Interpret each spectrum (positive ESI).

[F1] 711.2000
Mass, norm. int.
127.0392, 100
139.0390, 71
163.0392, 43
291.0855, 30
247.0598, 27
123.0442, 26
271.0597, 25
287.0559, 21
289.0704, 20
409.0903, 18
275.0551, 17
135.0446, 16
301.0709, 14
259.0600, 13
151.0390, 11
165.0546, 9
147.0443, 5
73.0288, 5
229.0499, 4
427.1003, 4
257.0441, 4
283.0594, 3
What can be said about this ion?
By mass alone: 139.0390 C7H7O3+, 127.0392 C6H7O3+, 123.0442 C7H7O2+, 73.0288 C3H5O2+. Tentative formulas, best first: C46H31O8+ (98% of fragment height). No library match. Eluted at 1.5 min.

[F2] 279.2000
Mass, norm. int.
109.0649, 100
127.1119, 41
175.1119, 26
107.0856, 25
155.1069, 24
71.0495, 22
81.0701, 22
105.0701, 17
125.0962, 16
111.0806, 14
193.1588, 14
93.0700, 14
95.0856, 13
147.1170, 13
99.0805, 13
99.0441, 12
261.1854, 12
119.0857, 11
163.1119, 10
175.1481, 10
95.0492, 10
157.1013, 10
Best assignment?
By mass alone: 71.0495 C4H7O+. No confident formula. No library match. Eluted at 2.6 min.

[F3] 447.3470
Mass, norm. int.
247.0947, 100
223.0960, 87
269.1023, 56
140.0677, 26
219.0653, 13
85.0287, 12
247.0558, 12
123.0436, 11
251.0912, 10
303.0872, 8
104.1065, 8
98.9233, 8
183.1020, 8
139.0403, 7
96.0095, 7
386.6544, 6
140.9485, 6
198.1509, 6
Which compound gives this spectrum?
By mass alone: 104.1065 C5H14NO+, 85.0287 C4H5O2+. No confident formula. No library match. Eluted at 1.4 min.

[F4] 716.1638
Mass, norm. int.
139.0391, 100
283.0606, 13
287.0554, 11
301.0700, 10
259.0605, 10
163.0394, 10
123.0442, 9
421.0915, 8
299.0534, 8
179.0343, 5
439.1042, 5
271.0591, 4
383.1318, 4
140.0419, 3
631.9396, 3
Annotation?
By mass alone: 139.0391 C7H7O3+, 123.0442 C7H7O2+. No confident formula. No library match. Eluted at 1.4 min.

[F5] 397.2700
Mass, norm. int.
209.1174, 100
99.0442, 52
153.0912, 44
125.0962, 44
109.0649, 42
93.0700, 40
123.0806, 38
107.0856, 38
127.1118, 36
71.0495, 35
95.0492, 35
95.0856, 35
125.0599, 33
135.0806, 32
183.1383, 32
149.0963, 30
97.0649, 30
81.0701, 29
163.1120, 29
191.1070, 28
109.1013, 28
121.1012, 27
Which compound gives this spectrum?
By mass alone: 163.1120 C11H15O+, 149.0963 C10H13O+, 135.0806 C9H11O+, 127.1118 C8H15O+, 125.0599 C7H9O2+, 121.1012 C9H13+, 109.1013 C8H13+, 109.0649 C7H9O+, 107.0856 C8H11+, 99.0442 C5H7O2+, 97.0649 C6H9O+, 95.0856 C7H11+, 95.0492 C6H7O+, 93.0700 C7H9+, 81.0701 C6H9+, 71.0495 C4H7O+. No confident formula. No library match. Eluted at 2.7 min.

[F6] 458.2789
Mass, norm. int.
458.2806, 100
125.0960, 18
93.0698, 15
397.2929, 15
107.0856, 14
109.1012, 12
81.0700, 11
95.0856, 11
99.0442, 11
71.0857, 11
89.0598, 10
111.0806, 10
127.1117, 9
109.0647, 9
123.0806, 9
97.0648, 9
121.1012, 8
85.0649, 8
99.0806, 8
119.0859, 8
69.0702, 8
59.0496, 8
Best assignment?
By mass alone: 127.1117 C8H15O+, 121.1012 C9H13+, 119.0859 C9H11+, 111.0806 C7H11O+, 109.1012 C8H13+, 109.0647 C7H9O+, 107.0856 C8H11+, 99.0806 C6H11O+, 99.0442 C5H7O2+, 97.0648 C6H9O+, 95.0856 C7H11+, 93.0698 C7H9+, 89.0598 C4H9O2+, 85.0649 C5H9O+, 81.0700 C6H9+, 71.0857 C5H11+, 69.0702 C5H9+, 59.0496 C3H7O+. No confident formula. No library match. Eluted at 4.2 min.

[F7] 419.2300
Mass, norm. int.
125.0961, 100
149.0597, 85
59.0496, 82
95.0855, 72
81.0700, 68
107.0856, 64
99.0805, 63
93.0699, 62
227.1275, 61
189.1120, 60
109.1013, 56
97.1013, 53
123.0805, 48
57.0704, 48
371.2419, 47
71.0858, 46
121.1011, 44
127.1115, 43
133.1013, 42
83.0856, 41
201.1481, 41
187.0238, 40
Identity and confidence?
By mass alone: 133.1013 C10H13+, 121.1011 C9H13+, 109.1013 C8H13+, 107.0856 C8H11+, 99.0805 C6H11O+, 97.1013 C7H13+, 95.0855 C7H11+, 93.0699 C7H9+, 83.0856 C6H11+, 81.0700 C6H9+, 71.0858 C5H11+, 59.0496 C3H7O+, 57.0704 C4H9+. No confident formula. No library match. Eluted at 3.8 min.

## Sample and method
Source: Homo sapiens
Instrument: Q Exactive
This injection: material: oral cavity swab; extract: ethanol-water (9:1); time: day 5; method: C18 reverse phase, positive ESI, Q Exactive
